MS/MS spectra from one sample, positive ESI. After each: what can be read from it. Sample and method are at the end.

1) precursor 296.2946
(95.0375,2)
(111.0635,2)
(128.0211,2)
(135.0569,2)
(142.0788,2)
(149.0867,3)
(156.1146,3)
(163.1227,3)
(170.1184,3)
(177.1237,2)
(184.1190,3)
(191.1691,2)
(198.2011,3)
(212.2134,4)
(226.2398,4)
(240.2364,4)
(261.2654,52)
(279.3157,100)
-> The ion is C19H38NO+. This scan alone may not settle the call. Some main peaks are unassigned, so the spectrum may be mixed. It comes off at 28.4 min.

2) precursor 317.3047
(107.0698,100) C4H11O3+
(121.1006,48) C9H13+
(128.9532,40)
(135.1177,61) C10H15+
(149.1321,74) C11H17+
(163.1476,46) C12H19+
(177.1635,43)
(205.1959,42)
(299.2735,87)
-> The ion is C19H41O3+. This scan alone may not settle the call. It comes off at 28.4 min.

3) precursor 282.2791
(95.0853,8) C7H11+
(97.1010,13) C7H13+
(100.0755,5) C5H10NO+
(109.1011,7) C8H13+
(111.1168,10) C8H15+
(114.0913,11) C6H12NO+
(121.1012,7) C9H13+
(125.0962,5) C8H13O+
(128.1071,9) C7H14NO+
(135.1170,10) C10H15+
(142.1228,6) C8H16NO+
(149.1326,10) C11H17+
(156.1384,5) C9H18NO+
(163.1483,7)
(177.1641,5)
(247.2423,33) C18H31+
(265.2528,30) C18H33O+
(282.2794,100) precursor
-> Tentatively the lipid FA 18:1 amide (C18H35NO, [M+H]+). It comes off at 28.6 min.

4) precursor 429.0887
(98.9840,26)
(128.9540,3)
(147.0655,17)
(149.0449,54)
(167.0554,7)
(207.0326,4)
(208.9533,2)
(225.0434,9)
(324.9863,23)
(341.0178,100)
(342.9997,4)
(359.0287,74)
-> Reads as siloxane background ion. It comes off at 28.7 min.

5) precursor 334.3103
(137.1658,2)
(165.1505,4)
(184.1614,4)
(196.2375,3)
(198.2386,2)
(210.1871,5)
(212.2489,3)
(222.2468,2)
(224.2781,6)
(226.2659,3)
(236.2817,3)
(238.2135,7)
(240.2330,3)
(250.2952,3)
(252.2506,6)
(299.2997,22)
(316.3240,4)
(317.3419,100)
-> The ion is C22H40NO+. This scan alone may not settle the call. Some main peaks are unassigned, so the spectrum may be mixed. It comes off at 28.7 min.

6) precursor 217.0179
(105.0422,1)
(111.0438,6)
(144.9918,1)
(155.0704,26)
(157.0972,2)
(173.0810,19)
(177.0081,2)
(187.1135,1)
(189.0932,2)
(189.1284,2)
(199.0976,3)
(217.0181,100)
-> No confident formula. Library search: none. It comes off at 28.9 min.

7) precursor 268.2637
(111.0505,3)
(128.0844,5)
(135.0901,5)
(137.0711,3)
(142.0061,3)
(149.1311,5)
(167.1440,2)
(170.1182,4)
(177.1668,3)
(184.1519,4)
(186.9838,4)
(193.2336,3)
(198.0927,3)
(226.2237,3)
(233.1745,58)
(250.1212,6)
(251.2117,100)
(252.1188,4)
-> Tentative composition C17H34NO+. This scan alone may not settle the call. Some main peaks are unassigned, so the spectrum may be mixed. It comes off at 28.9 min.

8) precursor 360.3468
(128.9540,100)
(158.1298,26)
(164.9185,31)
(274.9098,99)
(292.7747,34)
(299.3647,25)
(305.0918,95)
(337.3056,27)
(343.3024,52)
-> Tentative composition C21H46NO3+. This scan alone may not settle the call. It comes off at 29.4 min.

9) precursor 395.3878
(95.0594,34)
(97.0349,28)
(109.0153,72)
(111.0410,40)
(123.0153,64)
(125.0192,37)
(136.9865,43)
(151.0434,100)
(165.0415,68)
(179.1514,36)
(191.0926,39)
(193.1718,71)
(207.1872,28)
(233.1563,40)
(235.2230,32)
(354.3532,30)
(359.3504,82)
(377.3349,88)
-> The ion is C26H51O2+. This scan alone may not settle the call. Some main peaks are unassigned, so the spectrum may be mixed. It comes off at 29.5 min.

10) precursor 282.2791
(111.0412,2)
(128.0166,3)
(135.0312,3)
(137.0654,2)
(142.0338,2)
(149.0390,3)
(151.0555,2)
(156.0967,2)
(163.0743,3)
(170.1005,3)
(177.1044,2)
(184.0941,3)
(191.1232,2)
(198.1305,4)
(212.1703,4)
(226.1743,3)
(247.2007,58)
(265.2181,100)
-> The ion is C18H36NO+. This scan alone may not settle the call. Some main peaks are unassigned, so the spectrum may be mixed. It comes off at 29.8 min.

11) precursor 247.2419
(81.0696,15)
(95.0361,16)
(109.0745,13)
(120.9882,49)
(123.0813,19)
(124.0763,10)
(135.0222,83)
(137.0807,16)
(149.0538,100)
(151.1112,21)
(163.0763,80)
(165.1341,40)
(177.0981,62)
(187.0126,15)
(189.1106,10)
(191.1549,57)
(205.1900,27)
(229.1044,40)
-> The ion is C18H31+. This scan alone may not settle the call. Some main peaks are unassigned, so the spectrum may be mixed. It comes off at 30.0 min.

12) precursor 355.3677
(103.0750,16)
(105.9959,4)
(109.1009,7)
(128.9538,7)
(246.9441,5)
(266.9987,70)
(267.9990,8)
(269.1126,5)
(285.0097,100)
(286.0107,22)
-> Reads as siloxane background ion. It comes off at 30.0 min.

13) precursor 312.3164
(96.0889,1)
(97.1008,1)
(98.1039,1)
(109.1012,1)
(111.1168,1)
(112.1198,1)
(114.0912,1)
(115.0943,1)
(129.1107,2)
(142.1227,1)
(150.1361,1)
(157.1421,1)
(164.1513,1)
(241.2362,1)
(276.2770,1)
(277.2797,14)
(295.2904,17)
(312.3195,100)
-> Precursor loses NH3 to 295.2904, H2O + NH3 to 277.2797. Small ions: 111.1168 C8H15+, 109.1012 C8H13+, 97.1008 C7H13+. No confident formula. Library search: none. It comes off at 30.1 min.

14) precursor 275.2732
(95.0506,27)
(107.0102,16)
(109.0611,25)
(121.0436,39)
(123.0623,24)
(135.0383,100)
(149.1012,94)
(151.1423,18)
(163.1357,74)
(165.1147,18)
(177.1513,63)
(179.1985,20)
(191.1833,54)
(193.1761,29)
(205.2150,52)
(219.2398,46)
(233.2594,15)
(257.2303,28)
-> The ion is C20H35+. This scan alone may not settle the call. Some main peaks are unassigned, so the spectrum may be mixed. It comes off at 30.1 min.

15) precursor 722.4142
(184.0733,1)
(191.1430,2) C13H19O+
(213.1251,16) C13H18NaO+
(532.2781,43)
(722.4129,100) precursor
-> [M+Na]+ of C42H57N3O6; best candidate, uncertain: Antioxidant TH-1790, Cc1cc(C(C)(C)C)c(O)c(C)c1Cn1c(=O)n(Cc2c(C)cc(C(C)(C)C)c(O)c2C)c(=O)n(Cc2c(C)cc(C(C)(C)C)c(O)c2C)c1=O. Likely class: Benzene and substituted derivatives. It comes off at 30.1 min.
Candidates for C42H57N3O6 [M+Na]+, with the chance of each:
- Antioxidant TH-1790, Cc1cc(C(C)(C)C)c(O)c(C)c1Cn1c(=O)n(Cc2c(C)cc(C(C)(C)C)c(O)c2C)c(=O)n(Cc2c(C)cc(C(C)(C)C)c(O)c2C)c1=O: 0.57
- CCc1cc(Cn2c(=O)n(Cc3cc(CC)c(O)c(C(C)(C)C)c3)c(=O)n(Cc3cc(CC)c(O)c(C(C)(C)C)c3)c2=O)cc(C(C)(C)C)c1O: 0.04
- CC(C)c1cc(Cn2c(=O)n(Cc3cc(C(C)C)c(O)c(C(C)C)c3)c(=O)n(Cc3cc(C(C)C)c(O)c(C(C)C)c3)c2=O)cc(C(C)C)c1O: 0.04
- not listed: 0.35

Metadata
Source: Homo sapiens
Instrument: LTQ Orbitrap Velos
Time: 7 hours
Treatment: icMERS-CoV infection
Material: Calu-3 2B4 cells
Method: lipidomics, positive mode
Study: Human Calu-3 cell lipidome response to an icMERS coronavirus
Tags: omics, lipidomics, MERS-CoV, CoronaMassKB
